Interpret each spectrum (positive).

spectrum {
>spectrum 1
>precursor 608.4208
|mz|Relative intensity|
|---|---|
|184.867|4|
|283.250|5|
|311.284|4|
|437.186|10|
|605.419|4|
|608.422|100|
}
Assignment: Ion formula probably C31H64NO6P2+. A better scan would help confirm this. RT = 473 s

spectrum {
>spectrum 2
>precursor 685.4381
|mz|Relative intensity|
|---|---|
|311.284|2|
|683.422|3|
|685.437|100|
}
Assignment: Ion formula C42H63NaO4P+; adduct and structure open. This ion alone may not settle the call. RT = 493 s

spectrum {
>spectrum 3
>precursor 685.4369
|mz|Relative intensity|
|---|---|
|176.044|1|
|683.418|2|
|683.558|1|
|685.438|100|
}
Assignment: Ion formula C42H63NaO4P+; adduct and structure open. This ion alone may not settle the call. RT = 494 s

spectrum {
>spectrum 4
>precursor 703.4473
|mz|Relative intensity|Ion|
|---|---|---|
|439.201|13|C24H33NaO4P+|
|440.193|4||
|495.261|94||
|496.268|17||
|537.485|4||
|551.327|100||
|607.391|83|C38H56O4P+|
|608.396|7||
|663.456|54||
|664.457|6||
|701.407|21||
}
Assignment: Ion formula probably C42H65NaO5P+. RT = 508 s

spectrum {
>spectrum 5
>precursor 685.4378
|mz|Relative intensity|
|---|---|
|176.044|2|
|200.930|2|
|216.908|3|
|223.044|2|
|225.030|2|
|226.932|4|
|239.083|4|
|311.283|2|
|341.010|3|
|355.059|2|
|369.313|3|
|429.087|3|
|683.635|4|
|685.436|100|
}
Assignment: Ion formula C42H63NaO4P+; adduct and structure open. This ion alone may not settle the call. RT = 534 s

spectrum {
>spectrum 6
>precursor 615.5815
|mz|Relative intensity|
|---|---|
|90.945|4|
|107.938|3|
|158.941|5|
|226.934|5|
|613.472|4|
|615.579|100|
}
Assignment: Likely inorganic or metal-containing ion. RT = 542 s

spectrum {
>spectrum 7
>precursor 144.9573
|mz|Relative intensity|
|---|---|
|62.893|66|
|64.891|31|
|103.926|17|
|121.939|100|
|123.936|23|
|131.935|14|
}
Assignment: Likely inorganic or metal-containing ion. RT = 554 s

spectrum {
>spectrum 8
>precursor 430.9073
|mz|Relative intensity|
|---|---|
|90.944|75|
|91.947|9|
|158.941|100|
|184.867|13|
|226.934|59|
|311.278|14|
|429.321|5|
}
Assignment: Likely inorganic or metal-containing ion. RT = 555 s

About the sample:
Organism: Staphylococcus sp.
Mass spectrometer: impact HD
Study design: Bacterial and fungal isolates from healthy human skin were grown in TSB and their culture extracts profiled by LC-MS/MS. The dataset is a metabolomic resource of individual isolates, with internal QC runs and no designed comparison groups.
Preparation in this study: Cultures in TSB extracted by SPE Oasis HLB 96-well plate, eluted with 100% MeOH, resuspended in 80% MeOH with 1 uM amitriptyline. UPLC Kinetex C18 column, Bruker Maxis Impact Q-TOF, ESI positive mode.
Material: culture extract of skin isolate
Extract: SPE HLB, 100% MeOH elution
Medium: TSB
Setting: human skin isolate
Data set: Human Skin Microbiome Isolates
